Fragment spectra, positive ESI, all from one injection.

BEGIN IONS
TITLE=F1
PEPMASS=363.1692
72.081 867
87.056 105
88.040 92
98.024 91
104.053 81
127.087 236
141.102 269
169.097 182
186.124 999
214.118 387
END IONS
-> Tentatively Asn-Val-Met, CSCCC(NC(=O)C(NC(=O)C(N)CC(N)=O)C(C)C)C(=O)O or a related isomer (C14H26N4O5S, [M+H]+). Class: Polypeptides. (p = 0.63). Collision energy 27.5.
Candidates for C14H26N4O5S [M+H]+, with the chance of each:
- 0.63 Asn-Val-Met, CSCCC(NC(=O)C(NC(=O)C(N)CC(N)=O)C(C)C)C(=O)O
- 0.37 other
Peak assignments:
- m/z 214.118 C9H16N3O3+
- m/z 186.124 C8H16N3O2+
- m/z 169.097 C8H13N2O2+
- m/z 141.102 C7H13N2O+
- m/z 127.087 C6H11N2O+
- m/z 104.053 C4H10NS+
- m/z 98.024 C4H4NO2+
- m/z 88.040 C3H6NO2+
- m/z 87.056 C3H7N2O+
- m/z 72.081 C4H10N+

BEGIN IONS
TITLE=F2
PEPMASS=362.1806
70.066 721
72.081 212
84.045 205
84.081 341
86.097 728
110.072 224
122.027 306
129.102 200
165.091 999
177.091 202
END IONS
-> Tentative composition C16H28NO8+. (p = 0.53). Collision energy 27.5.
Peak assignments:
- m/z 177.091 C11H13O2+
- m/z 165.091 C10H13O2+

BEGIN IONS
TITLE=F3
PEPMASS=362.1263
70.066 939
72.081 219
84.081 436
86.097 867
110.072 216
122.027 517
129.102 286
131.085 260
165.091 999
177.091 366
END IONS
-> Candidate ion formulas, none certain: C18H21ClN3O3+, score 0.13. Small ions: 131.085 C10H11+, 110.072 C5H8N3+, 86.097 C5H12N+, 84.081 C5H10N+, 72.081 C4H10N+, 70.066 C4H8N+. Often a marker: 110.072 (histidine immonium), 86.097 (leucine or isoleucine immonium), 84.081 (lysine or pipecolate immonium); isomers are possible. Collision energy 27.5.

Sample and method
Source given for the study: Carica papaya
MS platform: Q Exactive
Study: Reference metabolome of Carica papaya, several tissues, redundant spectra removed
